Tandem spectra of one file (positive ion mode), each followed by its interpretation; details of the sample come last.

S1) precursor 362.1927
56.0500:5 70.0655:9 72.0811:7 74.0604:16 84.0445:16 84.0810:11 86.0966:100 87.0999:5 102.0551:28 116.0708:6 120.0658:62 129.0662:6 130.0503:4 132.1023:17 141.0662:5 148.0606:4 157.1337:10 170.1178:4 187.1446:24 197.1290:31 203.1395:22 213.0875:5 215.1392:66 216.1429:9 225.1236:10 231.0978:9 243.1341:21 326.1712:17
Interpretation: [M+H]+ of C15H27N3O7; a weak lead is Leu-Thr-Glu, CC(C)CC(N)C(=O)NC(C(=O)NC(CCC(=O)O)C(=O)O)C(C)O or something close to it. Class: Polypeptides. Estimated probability 0.51.
Peak assignments: m/z 326.1712 C15H24N3O5+ (2 H2O lost); m/z 243.1341 C11H19N2O4+; m/z 231.0978 C9H15N2O5+; m/z 225.1236 C11H17N2O3+; m/z 215.1392 C10H19N2O3+; m/z 213.0875 C9H13N2O4+; m/z 203.1395 C9H19N2O3+; m/z 197.1290 C10H17N2O2+; m/z 187.1446 C9H19N2O2+; m/z 170.1178 C9H16NO2+; m/z 157.1337 C8H17N2O+; m/z 148.0606 C5H10NO4+; m/z 141.0662 C6H9N2O2+; m/z 132.1023 C6H14NO2+; m/z 130.0503 C5H8NO3+; m/z 129.0662 C5H9N2O2+; m/z 120.0658 C4H10NO3+; m/z 116.0708 C5H10NO2+; m/z 102.0551 C4H8NO2+; m/z 86.0966 C5H12N+; m/z 84.0810 C5H10N+; m/z 84.0445 C4H6NO+; m/z 74.0604 C3H8NO+; m/z 72.0811 C4H10N+; m/z 70.0655 C4H8N+; m/z 56.0500 C3H6N+
Chance of each structure for C15H27N3O7 [M+H]+: 9% Leu-Glu-Thr, CC(C)CC(N)C(=O)NC(CCC(=O)O)C(=O)NC(C(=O)O)C(C)O; 5% Ile-Glu-Thr, CCC(C)C(N)C(=O)NC(CCC(=O)O)C(=O)NC(C(=O)O)C(C)O; 4% Leu-Thr-Glu, CC(C)CC(N)C(=O)NC(C(=O)NC(CCC(=O)O)C(=O)O)C(C)O; 82% something else

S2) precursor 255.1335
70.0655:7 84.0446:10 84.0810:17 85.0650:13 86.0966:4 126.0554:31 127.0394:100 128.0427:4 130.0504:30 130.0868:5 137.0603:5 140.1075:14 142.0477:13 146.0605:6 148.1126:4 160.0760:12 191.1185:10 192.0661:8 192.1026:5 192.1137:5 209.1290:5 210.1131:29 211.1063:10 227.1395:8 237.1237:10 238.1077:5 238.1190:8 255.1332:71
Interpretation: Mass differences fit CH3NO to 210.1131, CH2O2 + H2O to 191.1185. Candidate ion formulas, none certain: C12H19N2O4+ 0.85. The first would be C12H18N2O4 as [M+H]+. Under C12H19N2O4+: assigned ions: 238.1077 C12H16NO4+, 237.1237 C12H17N2O3+, 227.1395 C11H19N2O3+, 210.1131 C11H16NO3+, 209.1290 C11H17N2O2+, 192.1026 C11H14NO2+, 192.0661 C10H10NO3+, 191.1185 C11H15N2O+, 160.0760 C10H10NO+, 148.1126 C10H14N+, 146.0605 C9H8NO+, 140.1075 C8H14NO+, 137.0603 C8H9O2+, 130.0868 C6H12NO2+, 130.0504 C5H8NO3+, 127.0394 C6H7O3+, 126.0554 C6H8NO2+, 86.0966 C5H12N+, 85.0650 C5H9O+, 84.0810 C5H10N+, 84.0446 C4H6NO+, 70.0655 C4H8N+.

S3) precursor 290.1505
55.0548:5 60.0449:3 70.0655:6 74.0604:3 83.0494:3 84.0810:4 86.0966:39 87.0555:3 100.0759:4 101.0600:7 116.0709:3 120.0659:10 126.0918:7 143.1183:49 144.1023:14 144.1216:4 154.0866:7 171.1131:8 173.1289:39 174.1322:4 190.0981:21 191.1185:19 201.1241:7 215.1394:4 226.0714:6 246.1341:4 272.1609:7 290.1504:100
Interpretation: Candidate ion formulas, none certain: C15H20N3O3+ 0.78. Under C15H20N3O3+: assigned ions: 201.1241 C9H17N2O3+, 191.1185 C11H15N2O+, 190.0981 C10H12N3O+, 171.1131 C8H15N2O2+, 154.0866 C8H12NO2+, 144.1023 C7H14NO2+, 143.1183 C7H15N2O+, 126.0918 C7H12NO+, 120.0659 C4H10NO3+, 116.0709 C5H10NO2+, 101.0600 C5H9O2+, 100.0759 C5H10NO+, 87.0555 C3H7N2O+, 86.0966 C5H12N+, 84.0810 C5H10N+, 83.0494 C5H7O+, 74.0604 C3H8NO+, 70.0655 C4H8N+, 60.0449 C2H6NO+, 55.0548 C4H7+.

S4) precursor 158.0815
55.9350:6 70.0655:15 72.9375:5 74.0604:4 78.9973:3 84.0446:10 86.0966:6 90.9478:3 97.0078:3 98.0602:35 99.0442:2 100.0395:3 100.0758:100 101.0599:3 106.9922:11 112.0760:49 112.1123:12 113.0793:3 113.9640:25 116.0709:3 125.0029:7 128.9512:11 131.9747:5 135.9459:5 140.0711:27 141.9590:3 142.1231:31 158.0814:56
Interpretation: Likely formula C7H11NO3 ([M+H]+, ion C7H12NO3+). Estimated probability 0.79.
Peak assignments: m/z 158.0814 precursor; m/z 140.0711 C7H10NO2+ (H2O lost); m/z 112.0760 C6H10NO+ (CH2O2 lost); m/z 100.0758 C5H10NO+ (C2H2O2 lost); m/z 98.0602 C5H8NO+ (C2H4O2 lost); m/z 86.0966 C5H12N+ (C2O3 lost); m/z 84.0446 C4H6NO+ (C3H6O2 lost); m/z 70.0655 C4H8N+ (C3H4O3 lost)
Chance of each structure for C7H11NO3 [M+H]+: 14% N-acetylproline, CC(=O)N1CCCC1C(=O)O; 86% something else

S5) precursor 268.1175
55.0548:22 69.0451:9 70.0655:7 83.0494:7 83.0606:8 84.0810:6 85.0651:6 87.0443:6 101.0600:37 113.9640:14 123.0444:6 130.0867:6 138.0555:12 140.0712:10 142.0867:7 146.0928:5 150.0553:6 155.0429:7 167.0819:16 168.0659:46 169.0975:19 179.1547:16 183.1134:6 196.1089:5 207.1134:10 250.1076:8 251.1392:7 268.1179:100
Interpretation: Mass differences fit H2O to 250.1076. By mass alone: 168.0659 C8H10NO3+, 146.0928 C5H12N3O2+, 142.0867 C7H12NO2+, 140.0712 C7H10NO2+, 138.0555 C7H8NO2+, 130.0867 C6H12NO2+, 123.0444 C7H7O2+, 101.0600 C5H9O2+, 87.0443 C4H7O2+, 85.0651 C5H9O+, 84.0810 C5H10N+, 83.0606 C4H7N2+, 83.0494 C5H7O+, 70.0655 C4H8N+, 69.0451 C3H5N2+, 55.0548 C4H7+.

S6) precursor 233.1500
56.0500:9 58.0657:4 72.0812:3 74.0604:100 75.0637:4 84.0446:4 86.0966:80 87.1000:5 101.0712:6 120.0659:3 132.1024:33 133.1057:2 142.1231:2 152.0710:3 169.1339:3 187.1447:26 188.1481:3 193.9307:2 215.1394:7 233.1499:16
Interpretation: Likely formula C10H20N2O4 ([M+H]+, ion C10H21N2O4+). Class: Carboxylic acids and derivatives. Estimated probability 0.97.
Peak assignments: m/z 233.1499 precursor; m/z 215.1394 C10H19N2O3+ (H2O lost); m/z 187.1447 C9H19N2O2+ (CH2O2 lost); m/z 132.1024 C6H14NO2+; m/z 101.0712 C4H9N2O+; m/z 86.0966 C5H12N+; m/z 74.0604 C3H8NO+; m/z 56.0500 C3H6N+
Chance of each structure for C10H20N2O4 [M+H]+: 30% Threonylleucine, CC(C)CC(NC(=O)C(N)C(C)O)C(=O)O; 10% Thr-Ile, CCC(C)C(NC(=O)C(N)C(C)O)C(=O)O; 60% something else

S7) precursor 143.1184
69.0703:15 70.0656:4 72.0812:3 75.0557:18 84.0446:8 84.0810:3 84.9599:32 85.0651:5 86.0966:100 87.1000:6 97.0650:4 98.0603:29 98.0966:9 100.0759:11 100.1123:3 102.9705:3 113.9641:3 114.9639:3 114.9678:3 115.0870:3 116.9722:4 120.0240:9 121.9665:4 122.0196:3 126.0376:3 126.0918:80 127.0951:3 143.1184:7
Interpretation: Ion formula probably C7H15N2O+. Estimated probability 0.81.
Peak assignments: m/z 143.1184 precursor; m/z 126.0918 C7H12NO+ (NH3 lost); m/z 100.0759 C5H10NO+ (C2H5N lost); m/z 98.0966 C6H12N+ (CH3NO lost); m/z 98.0603 C5H8NO+ (C2H7N lost); m/z 97.0650 C6H9O+ (CH6N2 lost); m/z 86.0966 C5H12N+ (C2H3NO lost); m/z 85.0651 C5H9O+ (C2H6N2 lost); m/z 84.0446 C4H6NO+ (C3H9N lost); m/z 75.0557 C2H7N2O+ (C5H8 lost); m/z 70.0656 C4H8N+ (C3H7NO lost); m/z 69.0703 C5H9+ (C2H6N2O lost)

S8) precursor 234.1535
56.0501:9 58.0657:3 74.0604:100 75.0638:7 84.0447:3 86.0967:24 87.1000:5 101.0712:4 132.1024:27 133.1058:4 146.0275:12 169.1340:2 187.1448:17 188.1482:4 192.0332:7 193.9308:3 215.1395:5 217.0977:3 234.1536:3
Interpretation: [M+H]+ of C10H20N2O4; a weak lead is Ile-Thr, CCC(C)C(N)C(=O)NC(C(=O)O)C(C)O or something close to it. Class: Carboxylic acids and derivatives. What was isolated is the M+1 isotope of that ion. Estimated probability 0.50.

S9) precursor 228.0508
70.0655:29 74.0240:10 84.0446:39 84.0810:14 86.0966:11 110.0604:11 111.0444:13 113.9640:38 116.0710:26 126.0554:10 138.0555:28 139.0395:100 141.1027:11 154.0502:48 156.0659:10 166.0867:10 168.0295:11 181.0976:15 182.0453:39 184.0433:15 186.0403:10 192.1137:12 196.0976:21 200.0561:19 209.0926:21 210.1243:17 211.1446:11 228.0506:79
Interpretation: Likely formula C9H9NO6 ([M+H]+, ion C9H10NO6+). Estimated probability 0.74.
Peak assignments: m/z 228.0506 precursor; m/z 200.0561 C8H10NO5+ (CO lost); m/z 186.0403 C7H8NO5+ (C2H2O lost); m/z 182.0453 C8H8NO4+ (CH2O2 lost); m/z 168.0295 C7H6NO4+ (C2H4O2 lost); m/z 156.0659 C7H10NO3+ (C2O3 lost); m/z 154.0502 C7H8NO3+ (C2H2O3 lost); m/z 139.0395 C7H7O3+ (C2H3NO3 lost); m/z 138.0555 C7H8NO2+ (C2H2O4 lost); m/z 126.0554 C6H8NO2+; m/z 111.0444 C6H7O2+; m/z 110.0604 C6H8NO+; m/z 84.0446 C4H6NO+; m/z 74.0240 C2H4NO2+

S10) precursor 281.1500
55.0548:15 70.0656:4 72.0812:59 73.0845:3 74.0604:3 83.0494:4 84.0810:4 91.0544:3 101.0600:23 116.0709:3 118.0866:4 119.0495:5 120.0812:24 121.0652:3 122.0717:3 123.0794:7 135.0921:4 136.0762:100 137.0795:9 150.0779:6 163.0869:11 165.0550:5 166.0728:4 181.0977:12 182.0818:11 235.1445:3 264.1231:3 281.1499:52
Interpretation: [M+H]+ of C14H20N2O4; a weak lead is Val-Tyr, CC(C)C(N)C(=O)NC(Cc1ccc(O)cc1)C(=O)O or something close to it. Class: Carboxylic acids and derivatives. Estimated probability 0.54.
Peak assignments: m/z 281.1499 precursor; m/z 182.0818 C9H12NO3+ (C5H9NO lost); m/z 181.0977 C9H13N2O2+; m/z 165.0550 C9H9O3+; m/z 163.0869 C9H11N2O+; m/z 136.0762 C8H10NO+; m/z 135.0921 C8H11N2+; m/z 120.0812 C8H10N+; m/z 119.0495 C8H7O+; m/z 101.0600 C5H9O2+; m/z 72.0812 C4H10N+; m/z 55.0548 C4H7+
Chance of each structure for C14H20N2O4 [M+H]+: 54% Val-Tyr, CC(C)C(N)C(=O)NC(Cc1ccc(O)cc1)C(=O)O; 46% something else

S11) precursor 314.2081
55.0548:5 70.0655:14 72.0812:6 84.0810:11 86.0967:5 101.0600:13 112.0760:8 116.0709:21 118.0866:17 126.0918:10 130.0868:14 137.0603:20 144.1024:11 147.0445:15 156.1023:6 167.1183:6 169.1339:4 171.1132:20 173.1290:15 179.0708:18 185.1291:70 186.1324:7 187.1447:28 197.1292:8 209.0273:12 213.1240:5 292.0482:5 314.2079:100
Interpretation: Ion formula probably C15H28N3O4+. The call may need more than this one scan. Estimated probability 0.82.
Peak assignments: m/z 314.2079 precursor; m/z 213.1240 C10H17N2O3+; m/z 197.1292 C10H17N2O2+; m/z 187.1447 C9H19N2O2+; m/z 185.1291 C9H17N2O2+; m/z 173.1290 C8H17N2O2+; m/z 171.1132 C8H15N2O2+; m/z 169.1339 C9H17N2O+; m/z 167.1183 C9H15N2O+; m/z 156.1023 C8H14NO2+; m/z 147.0445 C9H7O2+; m/z 144.1024 C7H14NO2+; m/z 137.0603 C8H9O2+; m/z 130.0868 C6H12NO2+; m/z 126.0918 C7H12NO+; m/z 118.0866 C5H12NO2+; m/z 116.0709 C5H10NO2+; m/z 112.0760 C6H10NO+; m/z 101.0600 C5H9O2+; m/z 86.0967 C5H12N+; m/z 84.0810 C5H10N+; m/z 72.0812 C4H10N+; m/z 70.0655 C4H8N+; m/z 55.0548 C4H7+
Chance of each structure for C15H27N3O4 [M+H]+: 32% Val-Val-Pro, CC(C)C(N)C(=O)NC(C(=O)N1CCCC1C(=O)O)C(C)C; 68% something else

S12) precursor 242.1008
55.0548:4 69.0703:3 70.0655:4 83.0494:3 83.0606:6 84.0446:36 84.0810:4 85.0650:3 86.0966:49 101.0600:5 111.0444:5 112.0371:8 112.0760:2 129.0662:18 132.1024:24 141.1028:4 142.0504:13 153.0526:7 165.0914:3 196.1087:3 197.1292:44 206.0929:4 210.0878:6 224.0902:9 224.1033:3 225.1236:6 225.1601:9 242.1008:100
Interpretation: [M+Na]+ of C9H17NO5; best candidate, uncertain: pantothenic acid, CC(C)(CO)C(O)C(=O)NCCC(=O)O. Estimated probability 0.58.
Peak assignments: m/z 242.1008 precursor; m/z 224.0902 C9H15NNaO4+ (H2O lost); m/z 153.0526 C6H10NaO3+ (C3H7NO2 lost); m/z 142.0504 C6H8NO3+; m/z 132.1024 C6H14NO2+; m/z 112.0760 C6H10NO+; m/z 112.0371 C3H7NNaO2+; m/z 111.0444 C6H7O2+; m/z 101.0600 C5H9O2+; m/z 86.0966 C5H12N+; m/z 85.0650 C5H9O+; m/z 84.0810 C5H10N+; m/z 84.0446 C4H6NO+; m/z 83.0494 C5H7O+; m/z 70.0655 C4H8N+; m/z 69.0703 C5H9+; m/z 55.0548 C4H7+
Chance of each structure for C9H17NO5 [M+Na]+: 58% pantothenic acid, CC(C)(CO)C(O)C(=O)NCCC(=O)O; 42% something else

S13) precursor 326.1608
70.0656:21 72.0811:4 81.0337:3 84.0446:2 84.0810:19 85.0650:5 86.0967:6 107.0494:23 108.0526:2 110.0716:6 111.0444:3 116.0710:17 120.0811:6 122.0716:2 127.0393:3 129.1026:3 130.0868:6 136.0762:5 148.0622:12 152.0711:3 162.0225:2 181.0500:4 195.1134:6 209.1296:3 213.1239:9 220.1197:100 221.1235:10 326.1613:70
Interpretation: By mass alone: 148.0622 C6H6N5+, 130.0868 C6H12NO2+, 120.0811 C8H10N+, 116.0710 C5H10NO2+, 110.0716 C5H8N3+, 107.0494 C7H7O+, 86.0967 C5H12N+, 85.0650 C5H9O+, 84.0810 C5H10N+, 70.0656 C4H8N+.

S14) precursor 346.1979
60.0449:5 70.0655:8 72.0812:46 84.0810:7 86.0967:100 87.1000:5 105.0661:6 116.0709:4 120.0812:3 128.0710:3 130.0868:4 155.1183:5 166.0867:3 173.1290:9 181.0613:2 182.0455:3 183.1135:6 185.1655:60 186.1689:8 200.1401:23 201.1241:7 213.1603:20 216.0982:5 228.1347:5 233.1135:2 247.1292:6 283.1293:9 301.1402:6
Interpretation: Likely formula C15H27N3O6 ([M+H]+, ion C15H28N3O6+). Class: Polypeptides. Estimated probability 0.97.
Peak assignments: m/z 301.1402 C13H21N2O6+ (C2H7N lost); m/z 283.1293 C13H19N2O5+ (C2H9NO lost); m/z 247.1292 C10H19N2O5+ (C5H9NO lost); m/z 228.1347 C10H18N3O3+; m/z 216.0982 C8H14N3O4+; m/z 213.1603 C11H21N2O2+; m/z 201.1241 C9H17N2O3+; m/z 200.1401 C9H18N3O2+; m/z 185.1655 C10H21N2O+; m/z 183.1135 C9H15N2O2+; m/z 173.1290 C8H17N2O2+; m/z 155.1183 C8H15N2O+; m/z 116.0709 C5H10NO2+; m/z 105.0661 C3H9N2O2+; m/z 86.0967 C5H12N+; m/z 84.0810 C5H10N+; m/z 72.0812 C4H10N+; m/z 70.0655 C4H8N+; m/z 60.0449 C2H6NO+
Chance of each structure for C15H27N3O6 [M+H]+: 11% Val-Leu-Asp, CC(C)CC(NC(=O)C(N)C(C)C)C(=O)NC(CC(=O)O)C(=O)O; 5% Val-Ile-Asp, CCC(C)C(NC(=O)C(N)C(C)C)C(=O)NC(CC(=O)O)C(=O)O; 3% Leu-Val-Asp, CC(C)CC(N)C(=O)NC(C(=O)NC(CC(=O)O)C(=O)O)C(C)C; 81% something else

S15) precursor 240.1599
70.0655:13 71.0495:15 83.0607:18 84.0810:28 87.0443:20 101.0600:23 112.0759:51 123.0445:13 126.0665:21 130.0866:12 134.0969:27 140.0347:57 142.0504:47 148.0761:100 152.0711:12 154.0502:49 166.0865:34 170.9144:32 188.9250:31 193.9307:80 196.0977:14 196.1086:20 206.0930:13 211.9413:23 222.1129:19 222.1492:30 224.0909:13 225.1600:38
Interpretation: Likely formula C13H21NO3 ([M+H]+, ion C13H22NO3+). Estimated probability 0.77.
Peak assignments: m/z 222.1492 C13H20NO2+ (H2O lost); m/z 196.0977 C10H14NO3+ (C3H8 lost); m/z 166.0865 C9H12NO2+ (C4H10O lost); m/z 154.0502 C7H8NO3+ (C6H14 lost); m/z 152.0711 C8H10NO2+ (C5H12O lost); m/z 142.0504 C6H8NO3+ (C7H14 lost); m/z 140.0347 C6H6NO3+; m/z 134.0969 C9H12N+; m/z 130.0866 C6H12NO2+; m/z 123.0445 C7H7O2+; m/z 112.0759 C6H10NO+; m/z 101.0600 C5H9O2+; m/z 87.0443 C4H7O2+; m/z 84.0810 C5H10N+; m/z 71.0495 C4H7O+; m/z 70.0655 C4H8N+
Chance of each structure for C13H21NO3 [M+H]+: 10% Salbutamol, CC(C)(C)NCC(O)c1ccc(O)c(CO)c1; 90% something else

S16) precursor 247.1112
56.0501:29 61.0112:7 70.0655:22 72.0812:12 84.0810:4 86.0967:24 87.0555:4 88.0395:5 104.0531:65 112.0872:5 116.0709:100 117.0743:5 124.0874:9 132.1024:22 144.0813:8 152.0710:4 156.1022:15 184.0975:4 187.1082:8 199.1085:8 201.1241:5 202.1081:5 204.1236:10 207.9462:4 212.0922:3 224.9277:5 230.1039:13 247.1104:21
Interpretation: Likely Methionylproline, CSCCC(N)C(=O)N1CCCC1C(=O)O or a close isomer (C10H18N2O3S, [M+H]+). Class: Carboxylic acids and derivatives. Estimated probability 0.73.
Peak assignments: m/z 247.1104 precursor; m/z 201.1241 C9H17N2O3+ (CH2S lost); m/z 199.1085 C9H15N2O3+ (CH4S lost); m/z 187.1082 C8H15N2O3+ (C2H4S lost); m/z 156.1022 C8H14NO2+ (C2H5NOS lost); m/z 144.0813 C10H10N+; m/z 132.1024 C6H14NO2+; m/z 116.0709 C5H10NO2+; m/z 104.0531 C4H10NS+; m/z 88.0395 C3H6NO2+; m/z 87.0555 C3H7N2O+; m/z 86.0967 C5H12N+; m/z 84.0810 C5H10N+; m/z 72.0812 C4H10N+; m/z 70.0655 C4H8N+; m/z 61.0112 C2H5S+; m/z 56.0501 C3H6N+
Chance of each structure for C10H18N2O3S [M+H]+: 73% Methionylproline, CSCCC(N)C(=O)N1CCCC1C(=O)O; 27% something else

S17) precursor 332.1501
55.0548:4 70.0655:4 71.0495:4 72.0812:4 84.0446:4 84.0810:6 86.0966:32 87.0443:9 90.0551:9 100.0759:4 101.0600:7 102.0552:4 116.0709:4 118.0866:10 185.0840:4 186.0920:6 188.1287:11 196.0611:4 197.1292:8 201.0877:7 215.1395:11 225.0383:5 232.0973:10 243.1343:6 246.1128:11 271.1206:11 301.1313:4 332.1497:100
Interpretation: Mass differences fit C6H10O4 to 186.0920. By mass alone: 118.0866 C5H12NO2+, 116.0709 C5H10NO2+, 102.0552 C4H8NO2+, 101.0600 C5H9O2+, 100.0759 C5H10NO+, 90.0551 C3H8NO2+, 87.0443 C4H7O2+, 86.0966 C5H12N+, 84.0810 C5H10N+, 84.0446 C4H6NO+, 72.0812 C4H10N+, 71.0495 C4H7O+, 70.0655 C4H8N+, 55.0548 C4H7+.

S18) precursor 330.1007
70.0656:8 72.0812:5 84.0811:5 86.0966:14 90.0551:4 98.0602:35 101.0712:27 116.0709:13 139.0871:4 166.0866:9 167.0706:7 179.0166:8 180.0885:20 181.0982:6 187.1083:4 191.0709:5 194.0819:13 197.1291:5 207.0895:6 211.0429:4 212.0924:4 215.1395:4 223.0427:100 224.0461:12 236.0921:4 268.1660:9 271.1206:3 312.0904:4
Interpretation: By mass alone: 116.0709 C5H10NO2+, 101.0712 C4H9N2O+, 98.0602 C5H8NO+, 86.0966 C5H12N+, 72.0812 C4H10N+, 70.0656 C4H8N+.

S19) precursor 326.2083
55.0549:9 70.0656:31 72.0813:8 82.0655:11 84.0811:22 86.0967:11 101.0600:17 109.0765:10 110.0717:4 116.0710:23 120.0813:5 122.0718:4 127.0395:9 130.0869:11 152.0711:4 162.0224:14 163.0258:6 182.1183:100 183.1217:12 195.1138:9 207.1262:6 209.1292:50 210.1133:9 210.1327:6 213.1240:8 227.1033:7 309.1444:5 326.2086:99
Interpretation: By mass alone: 130.0869 C6H12NO2+, 127.0395 C6H7O3+, 120.0813 C8H10N+, 116.0710 C5H10NO2+, 109.0765 C6H9N2+, 101.0600 C5H9O2+, 86.0967 C5H12N+, 84.0811 C5H10N+, 82.0655 C5H8N+, 72.0813 C4H10N+, 70.0656 C4H8N+, 55.0549 C4H7+. Candidate ion formulas, none certain: C16H28N3O4+ 0.46.
